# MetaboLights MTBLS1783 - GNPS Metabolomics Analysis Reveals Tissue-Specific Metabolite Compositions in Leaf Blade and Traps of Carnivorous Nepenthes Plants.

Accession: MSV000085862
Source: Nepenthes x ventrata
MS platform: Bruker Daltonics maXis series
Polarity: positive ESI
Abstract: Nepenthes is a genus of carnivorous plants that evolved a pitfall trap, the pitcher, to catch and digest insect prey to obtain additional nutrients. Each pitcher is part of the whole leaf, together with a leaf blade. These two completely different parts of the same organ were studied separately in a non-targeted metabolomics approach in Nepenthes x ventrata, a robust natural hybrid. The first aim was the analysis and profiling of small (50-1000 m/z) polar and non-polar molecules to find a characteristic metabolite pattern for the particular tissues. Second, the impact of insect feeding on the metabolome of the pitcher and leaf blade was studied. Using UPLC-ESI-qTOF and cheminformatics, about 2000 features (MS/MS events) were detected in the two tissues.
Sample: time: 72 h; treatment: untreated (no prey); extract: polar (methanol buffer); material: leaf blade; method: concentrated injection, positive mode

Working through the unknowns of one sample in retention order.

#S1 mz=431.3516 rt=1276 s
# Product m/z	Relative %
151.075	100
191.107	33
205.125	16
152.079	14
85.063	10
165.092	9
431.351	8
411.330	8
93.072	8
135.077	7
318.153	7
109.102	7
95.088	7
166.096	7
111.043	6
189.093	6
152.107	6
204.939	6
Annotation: Best ion formula, uncertain: C28H47O3+.
Peak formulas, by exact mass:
  431.351 = precursor
  191.107 = C12H15O2+
  165.092 = C10H13O2+
  151.075 = C9H11O2+
  111.043 = C6H7O2+
  109.102 = C8H13+
  85.063 = C5H9O+

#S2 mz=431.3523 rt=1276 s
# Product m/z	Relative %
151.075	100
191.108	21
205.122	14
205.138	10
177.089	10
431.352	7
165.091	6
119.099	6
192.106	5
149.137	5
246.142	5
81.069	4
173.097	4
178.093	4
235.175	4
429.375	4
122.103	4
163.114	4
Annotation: Composition C28H47O3+; not identified further. A better scan would help confirm this.
Peak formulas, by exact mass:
  431.352 = precursor
  205.122 = C13H17O2+
  191.108 = C12H15O2+
  177.089 = C11H13O2+
  165.091 = C10H13O2+
  151.075 = C9H11O2+
  81.069 = C6H9+

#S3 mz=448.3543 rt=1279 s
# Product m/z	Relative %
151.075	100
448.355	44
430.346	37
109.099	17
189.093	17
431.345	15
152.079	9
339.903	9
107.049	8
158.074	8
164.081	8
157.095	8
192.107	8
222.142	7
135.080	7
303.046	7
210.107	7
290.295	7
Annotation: Losses from the precursor: H2O to 430.346. Ranked ion formulas (unconfirmed): C24H51NO4P+ (54% of fragment height). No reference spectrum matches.

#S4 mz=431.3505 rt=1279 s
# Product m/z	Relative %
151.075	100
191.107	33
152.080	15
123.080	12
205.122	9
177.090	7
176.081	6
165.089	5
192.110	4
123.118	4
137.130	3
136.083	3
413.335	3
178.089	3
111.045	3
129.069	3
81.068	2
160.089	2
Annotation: Best ion formula, uncertain: C28H47O3+. Likely class: Prenol lipids.
Possible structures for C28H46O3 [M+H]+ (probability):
  Cc1c(O)cc2c(c1C)OC(C)(CCCC(C)CCCC(C)CCCC(C)C=O)CC2 (in silico) (13%)
  Cc1c(O)cc2c(c1C)OC(C)(CCCC(C)CCCC(C)CCC1OC1(C)C)CC2 (in silico) (4%)
  other (83%)
Peak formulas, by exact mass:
  205.122 = C13H17O2+
  191.107 = C12H15O2+
  177.090 = C11H13O2+
  151.075 = C9H11O2+
  123.118 = C9H15+
  123.080 = C8H11O+

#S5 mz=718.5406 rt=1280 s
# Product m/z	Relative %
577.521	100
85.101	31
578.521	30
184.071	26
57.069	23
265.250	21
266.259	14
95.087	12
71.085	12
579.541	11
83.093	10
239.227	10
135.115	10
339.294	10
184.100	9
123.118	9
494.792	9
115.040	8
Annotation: Best ion formula, uncertain: C39H77NO8P+. Likely class: Glycerophospholipids.
Peak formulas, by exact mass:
  578.521 = C33H73NO4P+ loss of C6H4O4
  577.521 = C37H69O4+ loss of C2H8NO4P
  265.250 = C18H33O+
  184.071 = C5H15NO4P+
  135.115 = C10H15+
  123.118 = C9H15+
  115.040 = C5H7O3+
  85.101 = C6H13+
  71.085 = C5H11+
  57.069 = C4H9+

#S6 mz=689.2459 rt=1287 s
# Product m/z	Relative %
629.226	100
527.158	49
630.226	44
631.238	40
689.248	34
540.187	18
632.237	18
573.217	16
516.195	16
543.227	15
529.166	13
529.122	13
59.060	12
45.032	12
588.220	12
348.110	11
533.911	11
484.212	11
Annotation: Losses from the precursor: C2H4O2 to 629.226. Low-mass fragments fit 59.060 C2H7N2+. No confident formula. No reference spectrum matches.

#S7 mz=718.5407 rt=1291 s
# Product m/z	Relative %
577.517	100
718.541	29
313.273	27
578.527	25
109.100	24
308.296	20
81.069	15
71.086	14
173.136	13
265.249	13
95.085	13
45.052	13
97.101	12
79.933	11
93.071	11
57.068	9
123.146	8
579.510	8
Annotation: A weak lead: PE 34:1, C39H76NO8P, [M+H]+.
Peak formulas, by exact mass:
  718.541 = precursor
  579.510 = C33H72O5P+ loss of C6H5NO3
  578.527 = C33H73NO4P+ loss of C6H4O4
  577.517 = C37H69O4+ loss of C2H8NO4P
  313.273 = C19H37O3+
  308.296 = C20H38NO+
  109.100 = C8H13+
  97.101 = C7H13+
  95.085 = C7H11+
  81.069 = C6H9+
  71.086 = C5H11+

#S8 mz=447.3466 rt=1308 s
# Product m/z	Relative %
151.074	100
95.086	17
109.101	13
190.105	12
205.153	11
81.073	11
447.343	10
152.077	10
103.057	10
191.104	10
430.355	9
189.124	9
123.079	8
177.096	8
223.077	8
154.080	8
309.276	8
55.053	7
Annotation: Best ion formula, uncertain: C28H47O4+.
Possible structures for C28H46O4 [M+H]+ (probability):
  13'-Carboxy-gamma-tocopherol, Cc1c(O)cc2c(c1C)OC(C)(CCCC(C)CCCC(C)CCCC(C)C(=O)O)CC2 (28%)
  other (72%)
Peak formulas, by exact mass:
  447.343 = precursor
  309.276 = C20H37O2+ loss of C8H10O2
  151.074 = C9H11O2+
  123.079 = C8H11O+
  109.101 = C8H13+
  95.086 = C7H11+
  55.053 = C4H7+

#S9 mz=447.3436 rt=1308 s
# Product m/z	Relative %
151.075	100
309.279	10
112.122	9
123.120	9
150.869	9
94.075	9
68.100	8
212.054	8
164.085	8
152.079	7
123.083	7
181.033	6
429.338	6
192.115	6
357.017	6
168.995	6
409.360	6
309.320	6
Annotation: Best ion formula, uncertain: C28H47O4+.
Possible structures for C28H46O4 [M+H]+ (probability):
  13'-Carboxy-gamma-tocopherol, Cc1c(O)cc2c(c1C)OC(C)(CCCC(C)CCCC(C)CCCC(C)C(=O)O)CC2 (17%)
  other (83%)
Peak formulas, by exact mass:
  429.338 = C28H45O3+ loss of H2O
  309.279 = C20H37O2+ loss of C8H10O2
  151.075 = C9H11O2+

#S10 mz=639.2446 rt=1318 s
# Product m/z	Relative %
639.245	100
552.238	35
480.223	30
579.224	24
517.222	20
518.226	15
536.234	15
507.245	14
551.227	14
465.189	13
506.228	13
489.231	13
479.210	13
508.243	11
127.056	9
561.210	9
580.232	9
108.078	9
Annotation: Best ion formula, uncertain: C35H35N4O8+. A better scan would help confirm this.
Peak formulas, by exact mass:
  639.245 = precursor
  579.224 = C33H31N4O6+ loss of C2H4O2
  561.210 = C33H29N4O5+ loss of C2H6O3
  552.238 = C34H34NO6+ loss of CHN3O2
  551.227 = C32H31N4O5+ loss of C3H4O3
  518.226 = C29H32N3O6+ loss of C6H3NO2
  508.243 = C33H34NO4+ loss of C2HN3O4

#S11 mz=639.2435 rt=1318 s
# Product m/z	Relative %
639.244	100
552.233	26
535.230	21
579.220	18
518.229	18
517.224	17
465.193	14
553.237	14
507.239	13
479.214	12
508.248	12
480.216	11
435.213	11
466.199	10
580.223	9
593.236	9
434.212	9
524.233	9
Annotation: Best ion formula, uncertain: C35H35N4O8+. A better scan would help confirm this.
Peak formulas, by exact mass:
  639.244 = precursor
  593.236 = C34H33N4O6+ loss of CH2O2
  580.223 = C34H32N2O7+•
  579.220 = C33H31N4O6+ loss of C2H4O2
  524.233 = C32H32N2O5+•
  508.248 = C33H34NO4+ loss of C2HN3O4
  480.216 = C31H30NO4+ loss of C4H5N3O4
  434.212 = C30H28NO2+

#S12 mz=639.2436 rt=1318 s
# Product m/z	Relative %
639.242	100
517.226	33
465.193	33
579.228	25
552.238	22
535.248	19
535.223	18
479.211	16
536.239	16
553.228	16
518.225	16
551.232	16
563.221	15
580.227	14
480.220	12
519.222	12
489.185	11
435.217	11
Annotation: Best ion formula, uncertain: C35H35N4O8+. A better scan would help confirm this.
Peak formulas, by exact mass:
  639.242 = precursor
  552.238 = C34H34NO6+ loss of CHN3O2
  551.232 = C34H33NO6+•
  535.248 = C33H33N3O4+•
  535.223 = C33H31N2O5+ loss of C2H4N2O3
  518.225 = C29H32N3O6+ loss of C6H3NO2

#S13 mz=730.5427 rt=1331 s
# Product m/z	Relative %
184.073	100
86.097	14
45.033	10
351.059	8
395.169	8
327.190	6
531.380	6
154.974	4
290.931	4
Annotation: Low-mass fragments fit 86.097 C5H12N+, 45.033 C2H5O+. No confident formula. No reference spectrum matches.

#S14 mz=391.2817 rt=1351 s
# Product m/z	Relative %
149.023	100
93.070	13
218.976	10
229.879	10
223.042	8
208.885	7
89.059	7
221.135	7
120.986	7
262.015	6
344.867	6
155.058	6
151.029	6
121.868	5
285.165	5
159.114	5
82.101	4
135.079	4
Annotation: Ion C24H39O4+, likely [M+H]+ of C24H38O4; structure open. Likely class: Benzene and substituted derivatives.
Peak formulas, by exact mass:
  149.023 = C8H5O3+
  93.070 = C7H9+

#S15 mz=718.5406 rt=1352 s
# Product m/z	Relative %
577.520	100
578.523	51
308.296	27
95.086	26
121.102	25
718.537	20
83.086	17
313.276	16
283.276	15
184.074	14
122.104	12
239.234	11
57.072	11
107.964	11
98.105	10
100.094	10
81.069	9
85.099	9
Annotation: Best ion formula, uncertain: C39H77NO8P+. Likely class: Glycerophospholipids.
Peak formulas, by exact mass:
  718.537 = precursor
  578.523 = C33H73NO4P+ loss of C6H4O4
  577.520 = C37H69O4+ loss of C2H8NO4P
  313.276 = C22H35N+•
  308.296 = C20H38NO+
  121.102 = C9H13+
  95.086 = C7H11+
  83.086 = C6H11+
  81.069 = C6H9+
